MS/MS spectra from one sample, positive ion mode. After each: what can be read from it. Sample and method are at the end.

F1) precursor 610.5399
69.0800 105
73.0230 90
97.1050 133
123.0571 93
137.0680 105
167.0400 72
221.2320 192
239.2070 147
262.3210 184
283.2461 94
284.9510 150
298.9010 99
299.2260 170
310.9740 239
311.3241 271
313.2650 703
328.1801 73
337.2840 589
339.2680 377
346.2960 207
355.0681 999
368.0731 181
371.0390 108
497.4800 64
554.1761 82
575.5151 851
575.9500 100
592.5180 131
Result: Tentative composition C37H72NO5+. RT 31.5 min.

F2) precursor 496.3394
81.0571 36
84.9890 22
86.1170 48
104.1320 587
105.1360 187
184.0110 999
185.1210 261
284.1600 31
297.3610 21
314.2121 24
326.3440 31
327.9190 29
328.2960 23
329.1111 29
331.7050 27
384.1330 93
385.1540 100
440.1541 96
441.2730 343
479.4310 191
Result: Tentative composition C24H51NO7P+. This scan alone may not settle the call. Some main peaks are unassigned, so the spectrum may be mixed. RT 31.5 min.

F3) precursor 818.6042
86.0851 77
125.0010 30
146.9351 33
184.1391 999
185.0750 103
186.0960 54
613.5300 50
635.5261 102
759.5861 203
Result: Tentative composition C46H86NNaO7P+. This ion alone may not settle the call. RT 31.5 min.

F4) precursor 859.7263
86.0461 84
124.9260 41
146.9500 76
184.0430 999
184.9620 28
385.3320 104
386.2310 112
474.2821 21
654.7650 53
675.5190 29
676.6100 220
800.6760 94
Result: Tentatively the lipid SM 44:1;O3 (C49H99N2O7P, [M+H]+). This scan alone may not settle the call. RT 31.5 min.

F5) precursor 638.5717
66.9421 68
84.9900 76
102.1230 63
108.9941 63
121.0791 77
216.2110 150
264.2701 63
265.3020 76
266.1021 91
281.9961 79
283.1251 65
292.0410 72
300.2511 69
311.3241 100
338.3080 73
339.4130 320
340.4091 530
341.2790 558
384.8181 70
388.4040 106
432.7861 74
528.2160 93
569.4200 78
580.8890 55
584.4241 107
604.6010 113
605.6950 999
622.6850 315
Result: Tentative composition C39H76NO5+. Some main peaks are unassigned, so the spectrum may be mixed. RT 31.5 min.

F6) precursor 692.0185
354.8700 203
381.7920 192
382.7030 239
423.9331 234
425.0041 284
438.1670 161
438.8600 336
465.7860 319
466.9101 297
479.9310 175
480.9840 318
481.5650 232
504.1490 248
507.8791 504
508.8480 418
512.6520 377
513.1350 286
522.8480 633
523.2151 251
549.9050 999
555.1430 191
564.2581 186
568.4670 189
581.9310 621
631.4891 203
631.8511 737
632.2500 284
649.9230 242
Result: Likely inorganic or metal-containing ion. RT 31.5 min.

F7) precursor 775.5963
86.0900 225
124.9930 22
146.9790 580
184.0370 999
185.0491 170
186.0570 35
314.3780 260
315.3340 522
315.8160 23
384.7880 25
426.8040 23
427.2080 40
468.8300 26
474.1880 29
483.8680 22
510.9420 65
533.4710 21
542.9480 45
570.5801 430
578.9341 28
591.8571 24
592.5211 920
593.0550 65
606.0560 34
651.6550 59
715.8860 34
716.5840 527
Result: Main product ions: 570.5801 C36H76NO3+, 184.0370 C4H11NO5P+. Likely the lipid PC 34:2 (C42H80NO8P, [M+NH4]+). RT 31.5 min.

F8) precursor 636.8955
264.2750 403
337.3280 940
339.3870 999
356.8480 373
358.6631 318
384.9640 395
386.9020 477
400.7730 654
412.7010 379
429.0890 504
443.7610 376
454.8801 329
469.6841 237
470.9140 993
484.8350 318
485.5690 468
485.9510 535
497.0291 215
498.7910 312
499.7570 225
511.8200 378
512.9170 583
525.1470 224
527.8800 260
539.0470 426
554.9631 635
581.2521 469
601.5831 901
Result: Likely inorganic or metal-containing ion. RT 31.5 min.

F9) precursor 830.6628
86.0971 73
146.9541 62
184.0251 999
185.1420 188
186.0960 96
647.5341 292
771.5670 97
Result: Tentative composition C47H93NO8P+. This scan alone may not settle the call. RT 31.5 min.

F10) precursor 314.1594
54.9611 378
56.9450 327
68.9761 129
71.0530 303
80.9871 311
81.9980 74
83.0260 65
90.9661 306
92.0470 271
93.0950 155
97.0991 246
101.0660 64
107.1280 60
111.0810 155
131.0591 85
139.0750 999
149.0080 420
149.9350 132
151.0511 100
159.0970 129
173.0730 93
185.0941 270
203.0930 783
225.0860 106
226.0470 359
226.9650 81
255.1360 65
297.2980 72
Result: Peaks explained: 149.0080 C4H5O6+, 139.0750 C8H11O2+, 111.0810 C7H11O+. Tentative composition C15H24NO6+. RT 31.5 min.

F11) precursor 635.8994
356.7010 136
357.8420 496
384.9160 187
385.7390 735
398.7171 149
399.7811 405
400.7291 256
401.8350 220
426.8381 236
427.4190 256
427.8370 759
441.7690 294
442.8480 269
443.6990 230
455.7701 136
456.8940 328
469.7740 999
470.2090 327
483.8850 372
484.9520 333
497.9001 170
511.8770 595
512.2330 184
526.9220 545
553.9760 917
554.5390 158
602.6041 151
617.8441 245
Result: Likely inorganic or metal-containing ion. RT 31.5 min.

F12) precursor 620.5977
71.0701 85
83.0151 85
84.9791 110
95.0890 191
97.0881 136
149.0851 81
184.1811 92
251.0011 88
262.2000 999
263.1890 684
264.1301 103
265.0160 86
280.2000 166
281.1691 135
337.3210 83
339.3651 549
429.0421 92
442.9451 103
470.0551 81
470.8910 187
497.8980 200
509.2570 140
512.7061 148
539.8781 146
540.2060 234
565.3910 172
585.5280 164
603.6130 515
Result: Tentative composition C40H78NO3+. This ion alone may not settle the call. Some main peaks are unassigned, so the spectrum may be mixed. RT 31.5 min.

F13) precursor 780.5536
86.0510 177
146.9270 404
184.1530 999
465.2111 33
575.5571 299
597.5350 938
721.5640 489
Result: Tentative composition C44H79NO8P+. RT 31.5 min.

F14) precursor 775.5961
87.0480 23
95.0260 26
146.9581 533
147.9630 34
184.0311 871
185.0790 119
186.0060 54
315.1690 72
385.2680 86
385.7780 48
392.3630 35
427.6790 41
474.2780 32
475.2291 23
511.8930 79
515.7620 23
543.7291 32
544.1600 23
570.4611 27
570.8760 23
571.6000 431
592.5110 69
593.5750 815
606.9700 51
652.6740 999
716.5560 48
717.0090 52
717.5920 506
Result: Tentative composition C42H84N2O8P+. Class: Glycerophospholipids. RT 31.5 min.

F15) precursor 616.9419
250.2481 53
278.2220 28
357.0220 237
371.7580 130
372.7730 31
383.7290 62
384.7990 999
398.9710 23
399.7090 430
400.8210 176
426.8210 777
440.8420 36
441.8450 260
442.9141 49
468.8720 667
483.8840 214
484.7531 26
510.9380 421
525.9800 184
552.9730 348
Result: Likely inorganic or metal-containing ion. RT 31.5 min.

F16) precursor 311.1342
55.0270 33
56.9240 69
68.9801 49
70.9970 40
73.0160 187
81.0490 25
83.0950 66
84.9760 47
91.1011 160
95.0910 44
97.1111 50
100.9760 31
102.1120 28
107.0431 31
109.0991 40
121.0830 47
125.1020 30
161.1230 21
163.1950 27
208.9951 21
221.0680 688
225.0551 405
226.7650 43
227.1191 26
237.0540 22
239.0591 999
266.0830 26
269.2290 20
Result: Likely siloxane background ion. This scan alone may not settle the call. RT 31.5 min.

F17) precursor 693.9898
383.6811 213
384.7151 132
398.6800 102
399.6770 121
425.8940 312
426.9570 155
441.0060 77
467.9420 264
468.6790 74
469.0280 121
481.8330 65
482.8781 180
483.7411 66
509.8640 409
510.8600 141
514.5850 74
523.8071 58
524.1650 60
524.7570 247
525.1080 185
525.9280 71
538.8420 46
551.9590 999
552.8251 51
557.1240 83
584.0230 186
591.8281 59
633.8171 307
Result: Likely inorganic or metal-containing ion. RT 31.5 min.

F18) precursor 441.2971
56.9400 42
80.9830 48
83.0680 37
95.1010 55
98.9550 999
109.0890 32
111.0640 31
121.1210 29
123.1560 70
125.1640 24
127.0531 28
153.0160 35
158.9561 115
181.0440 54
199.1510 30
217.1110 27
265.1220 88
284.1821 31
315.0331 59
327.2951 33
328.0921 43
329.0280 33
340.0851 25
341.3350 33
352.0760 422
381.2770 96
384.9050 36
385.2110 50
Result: Tentative composition C26H42NaO4+. This scan alone may not settle the call. Some main peaks are unassigned, so the spectrum may be mixed. RT 31.5 min.

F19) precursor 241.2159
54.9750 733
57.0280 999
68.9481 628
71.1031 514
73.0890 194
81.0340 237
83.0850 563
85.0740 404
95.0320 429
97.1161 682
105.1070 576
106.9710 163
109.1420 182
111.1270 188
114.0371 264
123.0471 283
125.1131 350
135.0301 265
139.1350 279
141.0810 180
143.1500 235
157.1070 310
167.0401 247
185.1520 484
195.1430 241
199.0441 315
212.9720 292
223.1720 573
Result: Precursor loses C4H8 to 185.1520. Formula: undetermined. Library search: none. RT 31.5 min.

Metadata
Organism: Homo sapiens
MS platform: Orbitrap Eclipse
Run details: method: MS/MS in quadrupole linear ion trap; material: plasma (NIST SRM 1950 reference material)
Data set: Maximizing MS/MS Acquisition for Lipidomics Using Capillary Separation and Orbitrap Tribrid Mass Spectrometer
